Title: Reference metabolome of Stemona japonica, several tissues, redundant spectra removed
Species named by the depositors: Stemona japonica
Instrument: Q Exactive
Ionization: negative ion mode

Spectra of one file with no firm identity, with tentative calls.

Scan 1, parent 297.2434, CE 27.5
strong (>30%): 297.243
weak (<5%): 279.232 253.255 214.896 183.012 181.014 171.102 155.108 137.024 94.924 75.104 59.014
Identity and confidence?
Ion formula C18H33O3-; adduct and structure open.

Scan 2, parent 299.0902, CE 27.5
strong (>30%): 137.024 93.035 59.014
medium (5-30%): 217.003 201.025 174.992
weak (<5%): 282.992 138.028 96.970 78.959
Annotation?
Ranked ion formulas (unconfirmed): C10H20O8P- (62% of fragment height). Under C10H20O8P-: fragments: 137.024 C7H5O3-, 93.035 C6H5O-, 78.959 O3P-, 59.014 C2H3O2-.

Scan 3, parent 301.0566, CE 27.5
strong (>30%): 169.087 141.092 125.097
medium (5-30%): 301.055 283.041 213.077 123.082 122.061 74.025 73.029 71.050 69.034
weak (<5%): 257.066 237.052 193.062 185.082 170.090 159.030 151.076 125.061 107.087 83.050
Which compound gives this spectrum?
C12H13O9-; most likely C12H14O9 as [M-H]-. No structure assigned. Likely class: Carboxylic acids and derivatives. Estimated probability 0.85.
Annotated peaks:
m/z 301.055 C12H13O9- precursor
m/z 213.077 C10H13O5- (loss of C2O4)
m/z 169.087 C9H13O3- (loss of C3O6)
m/z 125.061 C7H9O2- (loss of C5H4O7)
m/z 123.082 C8H11O- (loss of C4H2O8)
m/z 83.050 C5H7O-
m/z 73.029 C3H5O2-
m/z 71.050 C4H7O-
m/z 69.034 C4H5O-

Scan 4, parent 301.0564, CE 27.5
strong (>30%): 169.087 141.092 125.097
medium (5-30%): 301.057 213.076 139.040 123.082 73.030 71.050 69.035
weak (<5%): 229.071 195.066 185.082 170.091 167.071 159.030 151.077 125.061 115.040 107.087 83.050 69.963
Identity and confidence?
C12H13O9-; most likely C12H14O9 as [M-H]-. No structure assigned. Likely class: Carboxylic acids and derivatives. Estimated probability 0.86.
Annotated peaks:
m/z 301.057 C12H13O9- precursor
m/z 213.076 C10H13O5- (loss of C2O4)
m/z 169.087 C9H13O3- (loss of C3O6)
m/z 151.077 C9H11O2- (loss of C3H2O7)
m/z 139.040 C7H7O3- (loss of C5H6O6)
m/z 123.082 C8H11O- (loss of C4H2O8)
m/z 73.030 C3H5O2-
m/z 71.050 C4H7O-
m/z 69.035 C4H5O-

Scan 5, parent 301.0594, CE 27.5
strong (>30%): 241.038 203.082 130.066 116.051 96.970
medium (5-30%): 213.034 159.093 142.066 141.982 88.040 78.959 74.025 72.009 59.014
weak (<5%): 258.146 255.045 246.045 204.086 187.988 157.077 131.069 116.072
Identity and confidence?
Ranked ion formulas (unconfirmed): C11H14N2O6P- (86% of fragment height). If right, neutral C11H15N2O6P, [M-H]-. Under C11H14N2O6P-: fragment formulas: 241.038 C9H10N2O4P-, 203.082 C11H11N2O2-, 159.093 C10H11N2-, 142.066 C10H8N-, 130.066 C9H8N-, 116.072 C5H10NO2-, 116.051 C8H6N-, 96.970 H2O4P-, 88.040 C3H6NO2-, 78.959 O3P-, 74.025 C2H4NO2-, 72.009 C2H2NO2-, 59.014 C2H3O2-. Neutral losses: C2H4O2 to 241.038, H3PO4 to 203.082.

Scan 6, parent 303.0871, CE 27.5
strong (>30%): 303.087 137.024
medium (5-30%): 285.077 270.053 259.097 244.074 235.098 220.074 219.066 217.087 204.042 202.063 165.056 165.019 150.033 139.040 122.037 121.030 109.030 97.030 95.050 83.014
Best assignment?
[M-H]- of C16H16O6; a weak lead is Symplocosidin, COc1cc(C2Oc3cc(O)cc(O)c3CC2O)ccc1O or something close to it. Estimated probability 0.51.
Chance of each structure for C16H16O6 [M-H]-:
0.22 Symplocosidin, COc1cc(C2Oc3cc(O)cc(O)c3CC2O)ccc1O
0.18 4'-O-Methylcatechin, COc1ccc(C2Oc3cc(O)cc(O)c3CC2O)cc1O
0.60 other
Annotated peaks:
m/z 303.087 C16H15O6- precursor
m/z 285.077 C16H13O5- (loss of H2O)
m/z 259.097 C15H15O4- (loss of CO2)
m/z 244.074 C14H12O4-•
m/z 220.074 C12H12O4-•
m/z 219.066 C12H11O4- (loss of C4H4O2)
m/z 217.087 C13H13O3- (loss of C3H2O3)
m/z 165.056 C9H9O3- (loss of C7H6O3)
m/z 165.019 C8H5O4- (loss of C8H10O2)
m/z 139.040 C7H7O3- (loss of C9H8O3)
m/z 137.024 C7H5O3- (loss of C9H10O3)
m/z 122.037 C7H6O2-•
m/z 121.030 C7H5O2- (loss of C9H10O4)
m/z 109.030 C6H5O2- (loss of C10H10O4)
m/z 97.030 C5H5O2-
m/z 95.050 C6H7O-
m/z 83.014 C4H3O2-

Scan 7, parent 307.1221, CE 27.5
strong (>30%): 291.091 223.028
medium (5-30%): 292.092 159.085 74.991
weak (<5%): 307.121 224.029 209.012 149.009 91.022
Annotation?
Ranked ion formulas (unconfirmed): C13H23O6S- (77% of fragment height); C16H20ClN2O2- (53% of fragment height). If right, neutral C13H24O6S, [M-H]-. Under C13H23O6S-: fragments: 291.091 C12H19O6S-, 223.028 C7H11O6S-, 159.085 C8H15OS-, 74.991 C2H3OS-.

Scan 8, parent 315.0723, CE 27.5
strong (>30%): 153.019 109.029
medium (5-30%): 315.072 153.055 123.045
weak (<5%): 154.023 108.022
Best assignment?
[M-H]- of C13H16O9; a weak lead is 2,3-dihydroxybenzoic acid 3-O-glucoside, O=C(O)c1cccc(OC2OC(CO)C(O)C(O)C2O)c1O or something close to it. Likely class: Organooxygen compounds. Estimated probability 0.51.
Chance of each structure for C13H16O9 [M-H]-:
0.18 2,3-dihydroxybenzoic acid 3-O-glucoside, O=C(O)c1cccc(OC2OC(CO)C(O)C(O)C2O)c1O
0.09 Protocatechuic acid 3-glucoside, O=C(O)c1ccc(O)c(OC2OC(CO)C(O)C(O)C2O)c1
0.06 Protocatechuic acid 4-O-beta-glucoside, O=C(O)c1ccc(OC2OC(CO)C(O)C(O)C2O)c(O)c1
0.67 other
Annotated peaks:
m/z 315.072 C13H15O9- precursor
m/z 153.055 C8H9O3- (loss of C5H6O6)
m/z 153.019 C7H5O4- (loss of C6H10O5)
m/z 123.045 C7H7O2- (loss of C6H8O7)
m/z 109.029 C6H5O2-

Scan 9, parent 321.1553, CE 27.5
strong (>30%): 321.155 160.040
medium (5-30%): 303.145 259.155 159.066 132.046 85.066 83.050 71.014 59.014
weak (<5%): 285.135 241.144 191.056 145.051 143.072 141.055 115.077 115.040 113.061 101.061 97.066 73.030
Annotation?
C14H25O8-; most likely C14H26O8 as [M-H]-. No structure assigned.

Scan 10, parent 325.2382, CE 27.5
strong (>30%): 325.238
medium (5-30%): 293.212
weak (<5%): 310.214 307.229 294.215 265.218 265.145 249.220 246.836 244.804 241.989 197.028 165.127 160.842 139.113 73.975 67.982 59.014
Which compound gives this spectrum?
Ion formula C19H33O4-; adduct and structure open.

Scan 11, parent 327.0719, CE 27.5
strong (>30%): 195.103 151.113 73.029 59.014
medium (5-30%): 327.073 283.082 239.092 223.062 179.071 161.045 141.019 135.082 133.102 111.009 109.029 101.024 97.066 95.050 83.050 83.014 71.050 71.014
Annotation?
C14H15O9-; most likely C14H16O9 as [M-H]-. No structure assigned. Estimated probability 0.77.
Annotated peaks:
m/z 327.073 C14H15O9- precursor
m/z 283.082 C13H15O7- (loss of CO2)
m/z 239.092 C12H15O5- (loss of C2O4)
m/z 223.062 C11H11O5- (loss of C3H4O4)
m/z 195.103 C11H15O3- (loss of C3O6)
m/z 179.071 C10H11O3- (loss of C4H4O6)
m/z 161.045 C6H9O5- (loss of C8H6O4)
m/z 141.019 C6H5O4- (loss of C8H10O5)
m/z 135.082 C9H11O- (loss of C5H4O8)
m/z 133.102 C10H13- (loss of C4H2O9)
m/z 111.009 C5H3O3-
m/z 109.029 C6H5O2-
m/z 101.024 C4H5O3-
m/z 97.066 C6H9O-
m/z 95.050 C6H7O-
m/z 83.050 C5H7O-
m/z 83.014 C4H3O2-
m/z 73.029 C3H5O2-
m/z 71.050 C4H7O-
m/z 71.014 C3H3O2-
m/z 59.014 C2H3O2-

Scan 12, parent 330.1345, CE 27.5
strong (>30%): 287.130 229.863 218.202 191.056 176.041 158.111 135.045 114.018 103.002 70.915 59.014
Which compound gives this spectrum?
Tentative composition C18H20NO5-.

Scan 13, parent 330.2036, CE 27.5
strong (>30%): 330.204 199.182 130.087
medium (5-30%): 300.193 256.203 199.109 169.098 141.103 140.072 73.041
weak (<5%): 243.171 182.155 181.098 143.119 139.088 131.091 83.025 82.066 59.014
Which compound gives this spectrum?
[M-H]- of C15H29N3O5; a weak lead is Ser-Leu-Ile, CCC(C)C(NC(=O)C(CC(C)C)NC(=O)C(N)CO)C(=O)O or something close to it. Likely class: Carboxylic acids and derivatives. Estimated probability 0.51.
Chance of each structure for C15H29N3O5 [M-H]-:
0.06 Ser-Leu-Leu, CC(C)CC(NC(=O)C(CC(C)C)NC(=O)C(N)CO)C(=O)O
0.05 Ser-Ile-Leu, CCC(C)C(NC(=O)C(N)CO)C(=O)NC(CC(C)C)C(=O)O
0.04 Ser-Ile-Ile, CCC(C)C(NC(=O)C(NC(=O)C(N)CO)C(C)CC)C(=O)O
0.04 Ser-Leu-Ile, CCC(C)C(NC(=O)C(CC(C)C)NC(=O)C(N)CO)C(=O)O
0.81 other
Annotated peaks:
m/z 330.204 C15H28N3O5- precursor
m/z 300.193 C14H26N3O4- (loss of CH2O)
m/z 256.203 C13H26N3O2- (loss of C2H2O3)
m/z 199.182 C11H23N2O- (loss of C4H5NO4)
m/z 199.109 C9H15N2O3- (loss of C6H13NO2)
m/z 182.155 C11H20NO- (loss of C4H8N2O4)
m/z 169.098 C8H13N2O2- (loss of C7H15NO3)
m/z 141.103 C7H13N2O- (loss of C8H15NO4)
m/z 140.072 C7H10NO2- (loss of C8H18N2O3)
m/z 130.087 C6H12NO2-
m/z 73.041 C2H5N2O-

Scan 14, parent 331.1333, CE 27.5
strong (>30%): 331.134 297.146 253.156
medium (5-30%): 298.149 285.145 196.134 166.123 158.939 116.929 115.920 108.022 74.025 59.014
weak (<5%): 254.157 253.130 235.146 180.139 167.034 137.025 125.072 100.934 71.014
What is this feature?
C14H23N2O5S-; most likely C14H24N2O5S as [M-H]-. No structure assigned. Likely class: Carboxylic acids and derivatives. Estimated probability 0.77.
Annotated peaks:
m/z 331.134 C14H23N2O5S- precursor
m/z 297.146 C14H21N2O5- (loss of H2S)
m/z 253.156 C13H21N2O3- (loss of CH2O2S)
m/z 196.134 C11H18NO2- (loss of C3H5NO3S)
m/z 180.139 C11H18NO- (loss of C3H5NO4S)
m/z 166.123 C10H16NO- (loss of C4H7NO4S)
m/z 137.025 C7H5O3- (loss of C7H18N2O2S)
m/z 74.025 C2H4NO2-
m/z 59.014 C2H3O2-

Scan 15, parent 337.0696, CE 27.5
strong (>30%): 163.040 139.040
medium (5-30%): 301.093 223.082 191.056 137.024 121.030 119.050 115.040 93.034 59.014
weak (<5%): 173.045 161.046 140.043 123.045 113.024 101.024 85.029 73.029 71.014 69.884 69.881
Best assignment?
C13H18ClO8-; most likely C13H18O8 as [M+Cl]-. No structure assigned. Estimated probability 0.79.
Annotated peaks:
m/z 301.093 C13H17O8- (loss of HCl)
m/z 223.082 C8H15O7- (loss of C5H3ClO)
m/z 191.056 C7H11O6- (loss of C6H7ClO2)
m/z 163.040 C9H7O3- (loss of C4H11ClO5)
m/z 139.040 C7H7O3- (loss of C6H11ClO5)
m/z 137.024 C7H5O3-
m/z 121.030 C7H5O2-
m/z 119.050 C8H7O-
m/z 115.040 C5H7O3-
m/z 101.024 C4H5O3-
m/z 93.034 C6H5O-
m/z 59.014 C2H3O2-

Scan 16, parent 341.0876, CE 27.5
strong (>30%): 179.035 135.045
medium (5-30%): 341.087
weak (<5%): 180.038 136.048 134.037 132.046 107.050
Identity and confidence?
Likely Caffeic acid 3-glucoside, O=C(O)C=Cc1ccc(O)c(OC2OC(CO)C(O)C(O)C2O)c1 or a close isomer (C15H18O9, [M-H]-). Likely class: Organooxygen compounds. Estimated probability 0.87.
Chance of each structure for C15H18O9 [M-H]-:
0.10 Glucocaffeic acid, O=C(O)C=Cc1ccc(OC2OC(CO)C(O)C(O)C2O)c(O)c1
0.10 Caffeic acid hexoside, O=C(C=Cc1ccc(O)c(O)c1)OC1OC(CO)C(O)C(O)C1O
0.06 Caffeic acid 3-glucoside, O=C(O)C=Cc1ccc(O)c(OC2OC(CO)C(O)C(O)C2O)c1
0.74 other
Annotated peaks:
m/z 341.087 C15H17O9- precursor
m/z 179.035 C9H7O4- (loss of C6H10O5)
m/z 135.045 C8H7O2-

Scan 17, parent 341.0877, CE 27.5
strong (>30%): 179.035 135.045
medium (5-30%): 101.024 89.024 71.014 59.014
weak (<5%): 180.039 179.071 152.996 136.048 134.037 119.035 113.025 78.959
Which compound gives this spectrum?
Likely Caffeic acid 3-glucoside, O=C(O)C=Cc1ccc(O)c(OC2OC(CO)C(O)C(O)C2O)c1 or a close isomer (C15H18O9, [M-H]-). Likely class: Organooxygen compounds. Estimated probability 0.86.
Chance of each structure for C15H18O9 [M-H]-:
0.10 Glucocaffeic acid, O=C(O)C=Cc1ccc(OC2OC(CO)C(O)C(O)C2O)c(O)c1
0.10 Caffeic acid hexoside, O=C(C=Cc1ccc(O)c(O)c1)OC1OC(CO)C(O)C(O)C1O
0.06 Caffeic acid 3-glucoside, O=C(O)C=Cc1ccc(O)c(OC2OC(CO)C(O)C(O)C2O)c1
0.74 other
Annotated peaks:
m/z 179.035 C9H7O4- (loss of C6H10O5)
m/z 135.045 C8H7O2-
m/z 119.035 C4H7O4-
m/z 101.024 C4H5O3-
m/z 89.024 C3H5O3-
m/z 71.014 C3H3O2-
m/z 59.014 C2H3O2-

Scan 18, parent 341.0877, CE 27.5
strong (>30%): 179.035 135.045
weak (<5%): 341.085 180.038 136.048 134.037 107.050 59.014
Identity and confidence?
Likely Caffeic acid 3-glucoside, O=C(O)C=Cc1ccc(O)c(OC2OC(CO)C(O)C(O)C2O)c1 or a close isomer (C15H18O9, [M-H]-). Likely class: Organooxygen compounds. Estimated probability 0.87.
Chance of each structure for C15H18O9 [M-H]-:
0.10 Glucocaffeic acid, O=C(O)C=Cc1ccc(OC2OC(CO)C(O)C(O)C2O)c(O)c1
0.10 Caffeic acid hexoside, O=C(C=Cc1ccc(O)c(O)c1)OC1OC(CO)C(O)C(O)C1O
0.06 Caffeic acid 3-glucoside, O=C(O)C=Cc1ccc(O)c(OC2OC(CO)C(O)C(O)C2O)c1
0.74 other
Annotated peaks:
m/z 341.085 C15H17O9- precursor
m/z 179.035 C9H7O4- (loss of C6H10O5)
m/z 135.045 C8H7O2-

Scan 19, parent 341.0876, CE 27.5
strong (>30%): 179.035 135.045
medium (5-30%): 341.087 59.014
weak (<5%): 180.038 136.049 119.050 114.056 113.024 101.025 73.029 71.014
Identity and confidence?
Likely Caffeic acid 3-glucoside, O=C(O)C=Cc1ccc(O)c(OC2OC(CO)C(O)C(O)C2O)c1 or a close isomer (C15H18O9, [M-H]-). Likely class: Organooxygen compounds. Estimated probability 0.87.
Chance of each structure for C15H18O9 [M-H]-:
0.10 Glucocaffeic acid, O=C(O)C=Cc1ccc(OC2OC(CO)C(O)C(O)C2O)c(O)c1
0.10 Caffeic acid hexoside, O=C(C=Cc1ccc(O)c(O)c1)OC1OC(CO)C(O)C(O)C1O
0.06 Caffeic acid 3-glucoside, O=C(O)C=Cc1ccc(O)c(OC2OC(CO)C(O)C(O)C2O)c1
0.74 other
Annotated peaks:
m/z 341.087 C15H17O9- precursor
m/z 179.035 C9H7O4- (loss of C6H10O5)
m/z 135.045 C8H7O2-
m/z 73.029 C3H5O2-
m/z 59.014 C2H3O2-

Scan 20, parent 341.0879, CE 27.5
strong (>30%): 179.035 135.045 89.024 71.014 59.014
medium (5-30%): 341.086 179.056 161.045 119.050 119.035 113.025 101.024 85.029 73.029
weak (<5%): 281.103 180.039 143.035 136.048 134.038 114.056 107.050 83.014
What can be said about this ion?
Likely Caffeic acid 3-glucoside, O=C(O)C=Cc1ccc(O)c(OC2OC(CO)C(O)C(O)C2O)c1 or a close isomer (C15H18O9, [M-H]-). Likely class: Organooxygen compounds. Estimated probability 0.82.
Chance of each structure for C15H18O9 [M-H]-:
0.10 Glucocaffeic acid, O=C(O)C=Cc1ccc(OC2OC(CO)C(O)C(O)C2O)c(O)c1
0.10 Caffeic acid hexoside, O=C(C=Cc1ccc(O)c(O)c1)OC1OC(CO)C(O)C(O)C1O
0.06 Caffeic acid 3-glucoside, O=C(O)C=Cc1ccc(O)c(OC2OC(CO)C(O)C(O)C2O)c1
0.74 other
Annotated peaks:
m/z 341.086 C15H17O9- precursor
m/z 179.056 C6H11O6- (loss of C9H6O3)
m/z 179.035 C9H7O4- (loss of C6H10O5)
m/z 161.045 C6H9O5- (loss of C9H8O4)
m/z 135.045 C8H7O2-
m/z 119.050 C8H7O-
m/z 119.035 C4H7O4-
m/z 113.025 C5H5O3-
m/z 101.024 C4H5O3-
m/z 89.024 C3H5O3-
m/z 85.029 C4H5O2-
m/z 73.029 C3H5O2-
m/z 71.014 C3H3O2-
m/z 59.014 C2H3O2-

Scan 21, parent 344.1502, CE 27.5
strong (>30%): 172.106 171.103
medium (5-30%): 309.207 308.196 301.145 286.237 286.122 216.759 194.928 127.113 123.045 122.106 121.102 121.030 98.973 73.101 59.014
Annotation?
Tentative composition C19H22NO5-. Estimated probability 0.83.
Annotated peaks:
m/z 301.145 C18H21O4- (loss of HNCO)
m/z 286.122 C17H18O4-•
m/z 171.103 C9H15O3- (loss of C10H7NO2)
m/z 127.113 C8H15O-
m/z 123.045 C7H7O2-
m/z 121.102 C9H13-
m/z 121.030 C7H5O2-
m/z 59.014 C2H3O2-

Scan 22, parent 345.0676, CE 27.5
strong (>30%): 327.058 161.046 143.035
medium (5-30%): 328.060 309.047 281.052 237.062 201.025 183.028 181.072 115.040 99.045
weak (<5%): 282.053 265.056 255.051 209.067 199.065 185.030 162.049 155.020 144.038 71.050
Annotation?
Neutral losses: H2O to 327.058, 2 H2O to 309.047, CH2O2 + H2O to 281.052. Small ions: 143.035 C6H7O4-, 115.040 C5H7O3-, 99.045 C5H7O2-.
